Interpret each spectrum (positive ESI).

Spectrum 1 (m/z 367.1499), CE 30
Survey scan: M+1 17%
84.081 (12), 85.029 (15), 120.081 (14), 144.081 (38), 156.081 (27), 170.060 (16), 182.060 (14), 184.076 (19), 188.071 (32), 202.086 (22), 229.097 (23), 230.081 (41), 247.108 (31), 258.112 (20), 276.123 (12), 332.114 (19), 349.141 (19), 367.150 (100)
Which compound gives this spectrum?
Neutral losses: H2O + NH3 to 332.114. Ranked ion formulas (unconfirmed): C17H23N2O7+ (100% of fragment height). The first would be C17H22N2O7 as [M+H]+. Under C17H23N2O7+: peaks explained: 349.141 C17H21N2O6+, 332.114 C17H18NO6+, 276.123 C15H18NO4+, 258.112 C15H16NO3+, 247.108 C13H15N2O3+, 230.081 C13H12NO3+, 229.097 C13H13N2O2+, 202.086 C12H12NO2+, 188.071 C11H10NO2+, 184.076 C12H10NO+, 182.060 C12H8NO+, 170.060 C11H8NO+, 156.081 C11H10N+, 144.081 C10H10N+, 120.081 C8H10N+, 85.029 C4H5O2+, 84.081 C5H10N+. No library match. RT = 4.5 min

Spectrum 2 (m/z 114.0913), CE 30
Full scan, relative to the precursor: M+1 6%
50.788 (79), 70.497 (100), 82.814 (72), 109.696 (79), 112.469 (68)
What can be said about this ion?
Best ion formula, uncertain: C6H12NO+. This scan alone may not settle the call. Much of the strong signal is not assigned to this ion. RT = 4.5 min

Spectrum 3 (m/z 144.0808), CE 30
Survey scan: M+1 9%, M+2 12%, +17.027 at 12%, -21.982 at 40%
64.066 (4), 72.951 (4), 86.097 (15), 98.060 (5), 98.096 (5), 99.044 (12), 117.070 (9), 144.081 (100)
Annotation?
Composition C10H10N+; not identified further. This scan alone may not settle the call. RT = 4.5 min

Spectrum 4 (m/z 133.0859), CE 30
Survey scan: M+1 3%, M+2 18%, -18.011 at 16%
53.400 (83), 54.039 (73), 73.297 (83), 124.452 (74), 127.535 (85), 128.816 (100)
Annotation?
Best ion formula, uncertain: C6H13O3+. This scan alone may not settle the call. Much of the strong signal is not assigned to this ion. RT = 4.5 min

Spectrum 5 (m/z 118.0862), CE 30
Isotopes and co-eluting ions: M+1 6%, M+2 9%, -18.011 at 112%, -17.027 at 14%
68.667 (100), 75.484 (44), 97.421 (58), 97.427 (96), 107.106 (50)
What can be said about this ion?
Best ion formula, uncertain: C5H12NO2+. This scan alone may not settle the call. Much of the strong signal is not assigned to this ion. RT = 4.5 min

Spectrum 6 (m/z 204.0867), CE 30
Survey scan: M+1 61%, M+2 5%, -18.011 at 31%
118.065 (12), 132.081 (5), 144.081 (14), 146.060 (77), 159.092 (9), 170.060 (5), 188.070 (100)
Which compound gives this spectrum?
No formula scored well. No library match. RT = 4.5 min

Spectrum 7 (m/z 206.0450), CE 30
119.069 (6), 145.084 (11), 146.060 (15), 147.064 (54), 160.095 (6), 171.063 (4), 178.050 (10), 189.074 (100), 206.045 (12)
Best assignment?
Best ion formula, uncertain: C10H8NO4+. The call may need more than this one scan. Much of the strong signal is not assigned to this ion. The spectrum may be mixed. RT = 4.5 min

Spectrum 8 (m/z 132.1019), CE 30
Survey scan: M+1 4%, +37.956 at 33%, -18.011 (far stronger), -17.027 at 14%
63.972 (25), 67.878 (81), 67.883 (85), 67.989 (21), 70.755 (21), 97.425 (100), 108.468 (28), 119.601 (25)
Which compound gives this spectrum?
Composition C6H14NO2+; not identified further. Much of the strong signal is not assigned to this ion. RT = 4.5 min

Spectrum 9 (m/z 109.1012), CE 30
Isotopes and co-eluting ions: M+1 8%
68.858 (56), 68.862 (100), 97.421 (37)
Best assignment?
Best ion formula, uncertain: C8H13+. May be an in-source fragment. Much of the strong signal is not assigned to this ion. RT = 4.5 min

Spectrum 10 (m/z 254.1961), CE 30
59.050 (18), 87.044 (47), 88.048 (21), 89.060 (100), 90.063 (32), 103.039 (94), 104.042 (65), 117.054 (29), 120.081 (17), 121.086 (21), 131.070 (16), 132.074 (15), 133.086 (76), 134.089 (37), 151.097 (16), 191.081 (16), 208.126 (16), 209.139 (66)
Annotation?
Best ion formula, uncertain: C11H28NO5+. (p = 0.50) The spectrum may be mixed. RT = 4.5 min.
Peak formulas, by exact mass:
59.050 C3H7O+
87.044 C4H7O2+
89.060 C4H9O2+
103.039 C4H7O3+
117.054 C5H9O3+
121.086 C5H13O3+
131.070 C6H11O3+
151.097 C6H15O4+
209.139 C9H21O5+ (loss of C2H7N)

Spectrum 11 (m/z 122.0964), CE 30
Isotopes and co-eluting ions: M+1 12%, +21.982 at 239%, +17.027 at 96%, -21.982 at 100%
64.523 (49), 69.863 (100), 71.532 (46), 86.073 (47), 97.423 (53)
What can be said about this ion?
Composition C8H12N+; not identified further. This scan alone may not settle the call. Much of the strong signal is not assigned to this ion. RT = 4.5 min

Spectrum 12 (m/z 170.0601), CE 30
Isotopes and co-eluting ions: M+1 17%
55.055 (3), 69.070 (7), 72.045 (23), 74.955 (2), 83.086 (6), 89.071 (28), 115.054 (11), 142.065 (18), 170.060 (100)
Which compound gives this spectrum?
Composition C11H8NO+; not identified further. May be an in-source fragment. RT = 4.5 min

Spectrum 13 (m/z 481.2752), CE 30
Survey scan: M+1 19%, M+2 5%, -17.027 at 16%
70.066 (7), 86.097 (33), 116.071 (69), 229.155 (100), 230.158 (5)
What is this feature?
Ranked ion formulas (unconfirmed): C21H41N2O10+ (69% of fragment height). Under C21H41N2O10+: assigned ions: 229.155 C11H21N2O3+, 116.071 C5H10NO2+, 86.097 C5H12N+, 70.066 C4H8N+. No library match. RT = 4.6 min

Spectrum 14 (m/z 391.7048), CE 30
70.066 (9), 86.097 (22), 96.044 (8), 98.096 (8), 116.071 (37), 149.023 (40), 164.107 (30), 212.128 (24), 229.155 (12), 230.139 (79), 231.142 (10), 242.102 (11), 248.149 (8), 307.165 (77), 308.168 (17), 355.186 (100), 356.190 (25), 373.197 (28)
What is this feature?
Fragments with one fitting formula: 164.107 C10H14NO+, 116.071 C5H10NO2+, 98.096 C6H12N+, 96.044 C5H6NO+, 86.097 C5H12N+, 70.066 C4H8N+. Commonly read as 86.097 (leucine or isoleucine immonium), though other structures fit. No formula scored well. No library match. The spectrum may be mixed. RT = 4.6 min

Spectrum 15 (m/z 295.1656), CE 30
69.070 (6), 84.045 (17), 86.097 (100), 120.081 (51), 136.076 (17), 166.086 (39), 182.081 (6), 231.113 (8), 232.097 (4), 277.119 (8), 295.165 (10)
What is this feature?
Ion C15H23N2O4+, likely [M+H]+ of C15H22N2O4; structure open. Class: Carboxylic acids and derivatives. (p = 0.97) The spectrum may be mixed. RT = 4.6 min.
Peak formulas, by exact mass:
69.070 C5H9+
84.045 C4H6NO+
86.097 C5H12N+
120.081 C8H10N+
136.076 C8H10NO+
166.086 C9H12NO2+
182.081 C9H12NO3+
231.113 C13H15N2O2+ (loss of C2H8O2)
232.097 C13H14NO3+ (loss of C2H9NO)
295.165 precursor
Ranked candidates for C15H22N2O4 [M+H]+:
H-Leu-Tyr-OH, CC(C)CC(N)C(=O)NC(Cc1ccc(O)cc1)C(=O)O, p=0.19
Ile-Tyr, CCC(C)C(N)C(=O)NC(Cc1ccc(O)cc1)C(=O)O, p=0.06
not listed, p=0.75

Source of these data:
Instrument: Thermo Scientific Q Exactive Plus
